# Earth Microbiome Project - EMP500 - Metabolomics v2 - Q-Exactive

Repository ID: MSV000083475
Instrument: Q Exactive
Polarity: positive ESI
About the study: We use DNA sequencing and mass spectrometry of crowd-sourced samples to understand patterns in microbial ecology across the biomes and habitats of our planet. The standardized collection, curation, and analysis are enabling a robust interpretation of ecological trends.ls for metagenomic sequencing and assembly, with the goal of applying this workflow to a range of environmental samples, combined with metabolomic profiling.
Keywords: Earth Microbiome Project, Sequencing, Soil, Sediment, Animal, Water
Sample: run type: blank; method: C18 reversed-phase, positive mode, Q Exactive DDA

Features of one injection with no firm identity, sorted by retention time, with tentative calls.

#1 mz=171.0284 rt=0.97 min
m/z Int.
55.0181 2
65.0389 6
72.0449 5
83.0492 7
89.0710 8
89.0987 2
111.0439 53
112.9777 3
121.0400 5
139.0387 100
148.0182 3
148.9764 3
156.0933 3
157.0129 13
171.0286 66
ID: Ion formula C7H7O5+; adduct and structure open.

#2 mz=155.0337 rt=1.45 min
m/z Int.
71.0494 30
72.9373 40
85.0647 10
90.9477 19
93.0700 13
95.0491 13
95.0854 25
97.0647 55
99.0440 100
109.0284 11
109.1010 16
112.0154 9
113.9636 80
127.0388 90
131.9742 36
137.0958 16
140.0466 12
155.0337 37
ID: Ion formula C7H7O4+; adduct and structure open.

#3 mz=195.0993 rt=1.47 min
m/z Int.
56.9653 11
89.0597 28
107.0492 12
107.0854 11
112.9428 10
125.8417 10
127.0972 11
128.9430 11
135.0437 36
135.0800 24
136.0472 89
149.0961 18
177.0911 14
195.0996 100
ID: Ion formula probably C9H16NaO3+. This ion alone may not settle the call.

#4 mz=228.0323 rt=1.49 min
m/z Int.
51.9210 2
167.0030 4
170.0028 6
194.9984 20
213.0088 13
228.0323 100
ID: Ion C9H10NO4S+, likely [M+H]+ of C9H9NO4S; structure open. Estimated probability 0.73.
Peaks:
- 228.0323 = precursor
- 213.0088 = C8H7NO4S+•
- 194.9984 = C8H5NO3S+•
- 170.0028 = C7H6O3S+•
- 167.0030 = C7H5NO2S+•
Candidates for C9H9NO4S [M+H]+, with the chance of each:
- 5,7-dimethoxy-1-oxo-1,2-benzothiazol-3-one, COc1cc(OC)c2c(c1)C(=O)NS2=O, p=29%
- 4-amino-5-methoxy-1,3-benzoxathiole-6-carboxylic acid, COc1c(C(=O)O)cc2c(c1N)SCO2, p=12%
- 5,7-dimethoxy-1,2-benzothiazole 1,1-dioxide, COc1cc2c(c(OC)c1)S(=O)(=O)N=C2, p=10%
- 5,6-dimethoxy-1,2-benzothiazole 1,1-dioxide, COc1cc2c(cc1OC)S(=O)(=O)N=C2, p=10%
- other, p=39%

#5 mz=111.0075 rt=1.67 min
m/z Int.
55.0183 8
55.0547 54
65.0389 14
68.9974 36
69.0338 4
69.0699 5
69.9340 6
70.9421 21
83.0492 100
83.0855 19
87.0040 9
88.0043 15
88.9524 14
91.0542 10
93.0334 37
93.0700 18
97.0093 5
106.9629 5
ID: Ion formula C5H3O3+; adduct and structure open. May be an in-source fragment.

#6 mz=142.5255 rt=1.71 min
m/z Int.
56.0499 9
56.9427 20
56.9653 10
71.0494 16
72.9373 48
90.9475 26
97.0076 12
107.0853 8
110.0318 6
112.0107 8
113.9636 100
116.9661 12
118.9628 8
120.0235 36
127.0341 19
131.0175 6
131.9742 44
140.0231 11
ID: Unassigned.

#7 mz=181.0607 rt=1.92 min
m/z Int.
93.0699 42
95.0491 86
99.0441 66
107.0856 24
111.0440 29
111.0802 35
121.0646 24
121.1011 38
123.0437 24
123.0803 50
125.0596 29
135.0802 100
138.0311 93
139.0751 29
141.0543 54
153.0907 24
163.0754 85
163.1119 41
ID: Fragments with one fitting formula: 125.0596 C7H9O2+, 123.0437 C7H7O2+, 111.0440 C6H7O2+, 99.0441 C5H7O2+, 95.0491 C6H7O+, 93.0699 C7H9+.

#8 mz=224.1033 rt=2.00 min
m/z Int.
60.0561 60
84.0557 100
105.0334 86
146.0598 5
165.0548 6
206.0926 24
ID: Neutral losses: H2O to 206.0926. Tentative formulas, best first: C10H14N3O3+, score 0.87. The first would be C10H13N3O3 as [M+H]+. If C10H14N3O3+: peaks explained: 206.0926 C10H12N3O2+, 165.0548 C9H9O3+, 146.0598 C9H8NO+, 105.0334 C7H5O+, 84.0557 C3H6N3+.

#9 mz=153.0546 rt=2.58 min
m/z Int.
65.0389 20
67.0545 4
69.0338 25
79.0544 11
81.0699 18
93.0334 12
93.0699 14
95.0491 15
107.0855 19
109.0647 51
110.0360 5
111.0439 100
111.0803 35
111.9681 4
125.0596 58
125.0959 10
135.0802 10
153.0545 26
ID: Ion C8H9O3+, likely [M+H]+ of C8H8O3; structure open. Estimated probability 0.73.
Peaks:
- 153.0545 = precursor
- 125.0596 = C7H9O2+ loss of CO
- 111.0439 = C6H7O2+ loss of C2H2O
- 109.0647 = C7H9O+ loss of CO2
- 95.0491 = C6H7O+ loss of C2H2O2
- 93.0334 = C6H5O+ loss of C2H4O2
- 81.0699 = C6H9+ loss of C2O3
- 79.0544 = C6H7+ loss of C2H2O3
- 69.0338 = C4H5O+ loss of C4H4O2
- 65.0389 = C5H5+ loss of C3H4O3
Candidates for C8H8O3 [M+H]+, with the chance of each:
- Vanillin, COc1cc(C=O)ccc1O, p=7%
- Ortho-Vanillin, COc1cccc(C=O)c1O, p=3%
- other, p=90%

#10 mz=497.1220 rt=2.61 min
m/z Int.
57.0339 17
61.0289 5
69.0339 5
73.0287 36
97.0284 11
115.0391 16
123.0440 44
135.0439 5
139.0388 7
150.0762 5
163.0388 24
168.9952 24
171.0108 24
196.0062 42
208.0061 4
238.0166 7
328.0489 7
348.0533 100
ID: Tentative formulas, best first: C21H25N2O10S+, score 0.64. If C21H25N2O10S+: assigned ions: 348.0533 C16H14NO6S+, 328.0489 C13H14NO7S+, 238.0166 C10H8NO4S+, 196.0062 C8H6NO3S+, 171.0108 C7H7O3S+, 168.9952 C7H5O3S+, 163.0388 C9H7O3+, 150.0762 C5H12NO4+, 139.0388 C7H7O3+, 135.0439 C8H7O2+, 123.0440 C7H7O2+, 115.0391 C5H7O3+, 97.0284 C5H5O2+, 73.0287 C3H5O2+, 69.0339 C4H5O+, 61.0289 C2H5O2+, 57.0339 C3H5O+.

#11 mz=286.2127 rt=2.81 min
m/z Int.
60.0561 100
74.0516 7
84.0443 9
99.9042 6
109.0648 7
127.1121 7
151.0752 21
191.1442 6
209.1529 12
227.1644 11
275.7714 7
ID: Tentative formulas, best first: C14H28N3O3+, score 0.55. The first would be C14H27N3O3 as [M+H]+. If C14H28N3O3+: main product ions: 227.1644 C13H23O3+, 209.1529 C13H21O2+, 151.0752 C9H11O2+, 127.1121 C8H15O+, 109.0648 C7H9O+, 84.0443 C4H6NO+.

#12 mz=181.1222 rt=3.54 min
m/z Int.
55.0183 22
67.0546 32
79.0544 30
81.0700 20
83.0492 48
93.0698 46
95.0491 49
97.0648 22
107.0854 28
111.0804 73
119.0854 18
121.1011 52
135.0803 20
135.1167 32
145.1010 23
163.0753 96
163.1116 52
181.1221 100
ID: Ion formula C11H17O2+; adduct and structure open. Estimated probability 1.00.
Peaks:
- 181.1221 = precursor
- 163.1116 = C11H15O+ loss of H2O
- 145.1010 = C11H13+ loss of 2 H2O
- 135.1167 = C10H15+ loss of CH2O2
- 135.0803 = C9H11O+ loss of C2H6O
- 121.1011 = C9H13+ loss of C2H4O2
- 119.0854 = C9H11+ loss of C2H6O2
- 111.0804 = C7H11O+ loss of C4H6O
- 107.0854 = C8H11+ loss of C3H6O2
- 97.0648 = C6H9O+ loss of C5H8O
- 95.0491 = C6H7O+ loss of C5H10O
- 93.0698 = C7H9+ loss of C4H8O2
- 83.0492 = C5H7O+ loss of C6H10O
- 81.0700 = C6H9+ loss of C5H8O2
- 79.0544 = C6H7+ loss of C5H10O2
- 67.0546 = C5H7+ loss of C6H10O2
- 55.0183 = C3H3O+ loss of C8H14O

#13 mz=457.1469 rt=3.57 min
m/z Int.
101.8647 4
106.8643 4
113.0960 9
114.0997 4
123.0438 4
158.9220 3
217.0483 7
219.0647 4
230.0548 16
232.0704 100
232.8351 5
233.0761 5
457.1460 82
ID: Ion C22H26NaO9+, likely [M+Na]+ of C22H26O9; structure open. Estimated probability 0.90.
Peaks:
- 457.1460 = precursor
- 232.0704 = C11H13NaO4+•
- 230.0548 = C11H11NaO4+•
- 219.0647 = C12H11O4+
- 113.0960 = C7H13O+
Candidates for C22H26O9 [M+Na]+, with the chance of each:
- COc1cc(C(=O)C(CO)Oc2c(OC)cc(C=CCO)cc2OC)cc(OC)c1O (in silico), p=12%
- COc1cc(C(O)C(CO)Oc2c(OC)cc(C=CCO)cc2OC)cc2c1OCO2 (in silico), p=5%
- other, p=83%

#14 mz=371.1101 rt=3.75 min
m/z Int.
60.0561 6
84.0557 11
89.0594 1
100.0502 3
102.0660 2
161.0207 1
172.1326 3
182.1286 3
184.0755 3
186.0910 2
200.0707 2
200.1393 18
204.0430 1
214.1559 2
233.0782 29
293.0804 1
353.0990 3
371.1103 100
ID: Ion formula probably C18H20NaO7+. A better scan would help confirm this. Estimated probability 0.74.
Peaks:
- 371.1103 = precursor
- 353.0990 = C18H18NaO6+ loss of H2O
- 293.0804 = C18H13O4+ loss of H7NaO3
- 233.0782 = C11H14NaO4+ loss of C7H6O3
- 161.0207 = C7H6NaO3+
- 89.0594 = C4H9O2+

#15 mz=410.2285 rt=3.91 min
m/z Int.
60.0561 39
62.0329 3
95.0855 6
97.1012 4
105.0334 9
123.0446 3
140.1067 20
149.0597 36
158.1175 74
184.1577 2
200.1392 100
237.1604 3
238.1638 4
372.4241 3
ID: Tentative formulas, best first: C20H32N3O6+, score 0.75. The first would be C20H31N3O6 as [M+H]+. If C20H32N3O6+: fragment formulas: 200.1392 C9H18N3O2+, 158.1175 C8H16NO2+, 149.0597 C9H9O2+, 140.1067 C8H14NO+, 105.0334 C7H5O+, 95.0855 C7H11+.
